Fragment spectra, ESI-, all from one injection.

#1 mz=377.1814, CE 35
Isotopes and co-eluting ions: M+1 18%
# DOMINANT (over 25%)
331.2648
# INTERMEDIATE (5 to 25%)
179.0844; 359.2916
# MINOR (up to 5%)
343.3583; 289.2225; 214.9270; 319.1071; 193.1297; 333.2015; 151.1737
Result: Ion formula probably C17H29O9-. A better scan would help confirm this. Some main peaks are unassigned, so the spectrum may be mixed. RT = 38.5 min

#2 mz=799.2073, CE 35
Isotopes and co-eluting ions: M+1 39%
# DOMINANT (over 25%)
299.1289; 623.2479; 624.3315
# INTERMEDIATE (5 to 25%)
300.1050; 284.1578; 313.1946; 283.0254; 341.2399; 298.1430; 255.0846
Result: Ion formula probably C38H39O19-. RT = 38.5 min.
Fragment ions: m/z 284.1578 C22H20-•; m/z 299.1289 C18H19O4-

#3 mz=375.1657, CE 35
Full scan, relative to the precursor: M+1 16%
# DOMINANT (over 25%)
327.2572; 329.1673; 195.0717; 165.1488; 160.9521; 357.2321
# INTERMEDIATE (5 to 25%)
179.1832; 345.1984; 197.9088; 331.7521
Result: Ion formula probably C17H27O9-. Some main peaks are unassigned, so the spectrum may be mixed. RT = 37.9 min

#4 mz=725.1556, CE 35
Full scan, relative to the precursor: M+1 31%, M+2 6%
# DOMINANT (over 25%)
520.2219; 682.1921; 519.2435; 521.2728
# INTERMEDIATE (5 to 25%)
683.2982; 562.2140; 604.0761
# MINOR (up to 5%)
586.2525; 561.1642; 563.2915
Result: Composition C31H33O20-; not identified further. A better scan would help confirm this. Some main peaks are unassigned, so the spectrum may be mixed. RT = 38.0 min

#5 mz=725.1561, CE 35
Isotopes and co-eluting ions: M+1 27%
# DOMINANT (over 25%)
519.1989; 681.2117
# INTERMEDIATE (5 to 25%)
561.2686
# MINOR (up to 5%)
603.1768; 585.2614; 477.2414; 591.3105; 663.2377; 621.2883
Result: Ion formula probably C31H33O20-. A better scan would help confirm this. RT = 37.9 min

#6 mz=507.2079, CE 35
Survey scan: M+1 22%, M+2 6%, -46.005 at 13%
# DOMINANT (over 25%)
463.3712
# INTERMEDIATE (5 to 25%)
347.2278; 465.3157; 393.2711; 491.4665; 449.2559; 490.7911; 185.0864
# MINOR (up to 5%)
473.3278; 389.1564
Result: Ion formula probably C22H35O13-. A better scan would help confirm this. Some main peaks are unassigned, so the spectrum may be mixed. RT = 38.0 min

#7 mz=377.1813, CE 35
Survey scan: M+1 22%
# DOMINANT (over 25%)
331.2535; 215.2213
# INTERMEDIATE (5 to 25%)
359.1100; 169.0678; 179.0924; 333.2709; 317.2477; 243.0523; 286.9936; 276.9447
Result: Ion formula probably C17H29O9-. A better scan would help confirm this. Some main peaks are unassigned, so the spectrum may be mixed. RT = 38.4 min

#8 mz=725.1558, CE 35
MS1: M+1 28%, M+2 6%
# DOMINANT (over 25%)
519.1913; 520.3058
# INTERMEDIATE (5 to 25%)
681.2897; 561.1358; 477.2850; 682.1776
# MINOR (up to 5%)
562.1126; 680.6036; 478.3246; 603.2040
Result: Ion formula probably C29H32F3O18-. This ion alone may not settle the call. RT = 38.6 min

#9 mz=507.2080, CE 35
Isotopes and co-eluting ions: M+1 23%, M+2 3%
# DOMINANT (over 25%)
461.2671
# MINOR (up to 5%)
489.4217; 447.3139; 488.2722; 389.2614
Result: Ion formula probably C22H35O13-. A better scan would help confirm this. Some main peaks are unassigned, so the spectrum may be mixed. RT = 37.9 min

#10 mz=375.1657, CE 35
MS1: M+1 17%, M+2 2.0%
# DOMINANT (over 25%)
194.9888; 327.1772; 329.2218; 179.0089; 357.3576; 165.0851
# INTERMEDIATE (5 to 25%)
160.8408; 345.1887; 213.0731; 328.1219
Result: Composition C17H27O9-; not identified further. A better scan would help confirm this. Some main peaks are unassigned, so the spectrum may be mixed. RT = 38.0 min

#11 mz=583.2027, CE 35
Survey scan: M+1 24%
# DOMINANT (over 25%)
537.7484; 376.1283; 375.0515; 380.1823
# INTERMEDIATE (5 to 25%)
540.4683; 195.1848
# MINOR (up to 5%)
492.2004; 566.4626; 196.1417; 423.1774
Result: Ion formula probably C27H35O14-. A better scan would help confirm this. Some main peaks are unassigned, so the spectrum may be mixed. RT = 38.0 min

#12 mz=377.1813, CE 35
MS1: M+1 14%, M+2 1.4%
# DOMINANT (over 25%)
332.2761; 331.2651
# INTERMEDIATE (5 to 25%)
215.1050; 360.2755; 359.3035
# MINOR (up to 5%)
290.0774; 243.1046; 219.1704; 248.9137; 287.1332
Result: Ion formula probably C17H29O9-. A better scan would help confirm this. Some main peaks are unassigned, so the spectrum may be mixed. RT = 38.6 min

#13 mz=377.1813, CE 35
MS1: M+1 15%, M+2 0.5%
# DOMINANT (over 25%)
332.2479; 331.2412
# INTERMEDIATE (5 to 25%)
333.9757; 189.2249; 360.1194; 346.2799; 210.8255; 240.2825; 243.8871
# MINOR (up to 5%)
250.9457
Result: Ion formula probably C17H29O9-. A better scan would help confirm this. Some main peaks are unassigned, so the spectrum may be mixed. RT = 38.6 min

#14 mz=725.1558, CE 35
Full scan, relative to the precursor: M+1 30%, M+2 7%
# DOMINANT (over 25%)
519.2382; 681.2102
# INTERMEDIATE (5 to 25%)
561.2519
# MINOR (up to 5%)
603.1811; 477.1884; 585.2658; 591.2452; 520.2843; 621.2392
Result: Ion formula probably C31H33O20-. A better scan would help confirm this. Some main peaks are unassigned, so the spectrum may be mixed. RT = 38.0 min

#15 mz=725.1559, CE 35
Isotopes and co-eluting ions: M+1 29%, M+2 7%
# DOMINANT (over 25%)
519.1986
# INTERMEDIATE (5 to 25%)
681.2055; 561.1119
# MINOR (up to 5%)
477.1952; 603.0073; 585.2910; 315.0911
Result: Ion formula probably C29H32F3O18-. This ion alone may not settle the call. RT = 38.5 min

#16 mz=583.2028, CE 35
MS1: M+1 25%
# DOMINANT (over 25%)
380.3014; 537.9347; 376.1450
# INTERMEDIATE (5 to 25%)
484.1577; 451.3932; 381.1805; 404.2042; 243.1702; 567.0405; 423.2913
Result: Ion formula probably C27H35O14-. A better scan would help confirm this. Some main peaks are unassigned, so the spectrum may be mixed. RT = 38.0 min

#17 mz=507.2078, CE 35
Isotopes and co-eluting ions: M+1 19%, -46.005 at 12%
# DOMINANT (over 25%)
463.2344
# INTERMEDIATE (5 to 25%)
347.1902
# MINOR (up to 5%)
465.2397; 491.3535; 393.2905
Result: Ion formula probably C22H35O13-. A better scan would help confirm this. Some main peaks are unassigned, so the spectrum may be mixed. RT = 38.0 min

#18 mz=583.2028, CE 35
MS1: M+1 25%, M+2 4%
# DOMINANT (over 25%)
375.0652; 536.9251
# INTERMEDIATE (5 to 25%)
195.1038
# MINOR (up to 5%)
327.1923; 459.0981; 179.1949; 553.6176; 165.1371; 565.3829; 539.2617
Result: Ion formula probably C27H35O14-. A better scan would help confirm this. Some main peaks are unassigned, so the spectrum may be mixed. RT = 38.1 min

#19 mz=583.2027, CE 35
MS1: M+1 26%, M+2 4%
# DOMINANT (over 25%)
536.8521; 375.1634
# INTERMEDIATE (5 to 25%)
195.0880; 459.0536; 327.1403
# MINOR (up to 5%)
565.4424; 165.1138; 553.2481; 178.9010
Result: Ion formula probably C27H35O14-. A better scan would help confirm this. Some main peaks are unassigned, so the spectrum may be mixed. RT = 38.1 min

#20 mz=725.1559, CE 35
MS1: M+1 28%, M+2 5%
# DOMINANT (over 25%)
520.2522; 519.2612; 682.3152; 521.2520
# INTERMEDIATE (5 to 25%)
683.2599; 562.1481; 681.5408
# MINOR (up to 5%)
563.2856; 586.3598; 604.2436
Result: Ion formula probably C31H33O20-. A better scan would help confirm this. Some main peaks are unassigned, so the spectrum may be mixed. RT = 38.0 min

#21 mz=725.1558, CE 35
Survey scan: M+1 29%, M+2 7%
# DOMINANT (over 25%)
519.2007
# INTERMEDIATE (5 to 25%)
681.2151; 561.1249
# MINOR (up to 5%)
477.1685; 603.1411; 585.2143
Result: Ion formula probably C29H32F3O18-. This ion alone may not settle the call. RT = 38.5 min

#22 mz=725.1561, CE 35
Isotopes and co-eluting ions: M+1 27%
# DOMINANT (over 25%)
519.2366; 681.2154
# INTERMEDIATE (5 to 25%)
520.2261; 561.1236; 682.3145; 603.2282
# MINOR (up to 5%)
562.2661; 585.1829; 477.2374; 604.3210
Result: Ion formula probably C31H33O20-. A better scan would help confirm this. Some main peaks are unassigned, so the spectrum may be mixed. RT = 37.9 min

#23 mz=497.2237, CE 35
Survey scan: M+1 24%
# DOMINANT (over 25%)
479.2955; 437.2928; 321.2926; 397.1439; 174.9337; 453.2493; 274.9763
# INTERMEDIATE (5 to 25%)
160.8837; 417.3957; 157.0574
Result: Ion formula probably C21H37O13-. A better scan would help confirm this. Some main peaks are unassigned, so the spectrum may be mixed. RT = 38.3 min

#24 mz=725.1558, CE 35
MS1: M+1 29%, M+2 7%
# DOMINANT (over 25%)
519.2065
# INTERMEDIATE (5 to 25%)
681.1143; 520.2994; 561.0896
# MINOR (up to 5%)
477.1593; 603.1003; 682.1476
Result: Ion formula probably C29H32F3O18-. This ion alone may not settle the call. RT = 38.5 min

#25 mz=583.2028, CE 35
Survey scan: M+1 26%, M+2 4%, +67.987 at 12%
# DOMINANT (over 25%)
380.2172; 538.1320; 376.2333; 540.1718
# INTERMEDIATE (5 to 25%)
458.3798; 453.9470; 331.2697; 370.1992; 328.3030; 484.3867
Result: Ion formula probably C27H35O14-. A better scan would help confirm this. Some main peaks are unassigned, so the spectrum may be mixed. RT = 38.0 min

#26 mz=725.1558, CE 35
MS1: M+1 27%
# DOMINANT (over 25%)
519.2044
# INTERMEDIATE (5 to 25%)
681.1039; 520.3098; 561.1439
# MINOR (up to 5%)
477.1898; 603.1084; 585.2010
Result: Ion formula probably C29H32F3O18-. This ion alone may not settle the call. RT = 38.5 min

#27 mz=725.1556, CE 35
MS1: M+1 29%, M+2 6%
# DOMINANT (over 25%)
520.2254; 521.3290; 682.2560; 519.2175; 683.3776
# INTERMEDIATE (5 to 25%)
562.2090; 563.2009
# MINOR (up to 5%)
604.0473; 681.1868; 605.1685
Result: Ion formula probably C31H33O20-. A better scan would help confirm this. Some main peaks are unassigned, so the spectrum may be mixed. RT = 38.0 min

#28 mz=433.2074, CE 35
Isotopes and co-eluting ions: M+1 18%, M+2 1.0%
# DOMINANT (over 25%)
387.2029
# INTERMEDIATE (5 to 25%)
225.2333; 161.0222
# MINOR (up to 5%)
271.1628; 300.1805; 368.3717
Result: Ion formula probably C20H33O10-. RT = 38.4 min.
Fragment ions: m/z 387.2029 C19H31O8-

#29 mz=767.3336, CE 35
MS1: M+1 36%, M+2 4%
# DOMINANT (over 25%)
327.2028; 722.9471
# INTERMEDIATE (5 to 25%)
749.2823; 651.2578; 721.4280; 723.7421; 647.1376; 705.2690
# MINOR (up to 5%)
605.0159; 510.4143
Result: Ion formula probably C34H55O19-. RT = 38.4 min.
Fragment ions: m/z 327.2028 C14H31O8-

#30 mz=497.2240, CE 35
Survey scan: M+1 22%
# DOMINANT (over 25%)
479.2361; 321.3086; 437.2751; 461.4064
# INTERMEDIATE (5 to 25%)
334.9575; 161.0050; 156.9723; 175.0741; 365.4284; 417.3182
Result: Ion formula probably C21H37O13-. Some main peaks are unassigned, so the spectrum may be mixed. RT = 38.1 min

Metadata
Listed for the study as a whole: Petroselinum crispum, blank sample
Acquired on: LTQ-FT (Thermo Fisher Scientific)
This injection: tissue: shoot; organism: Petroselinum crispum; treatment: cultivation shelf grown, 15N labeled; cultivar: Paramount
Title: LC-MS analysis of parsley
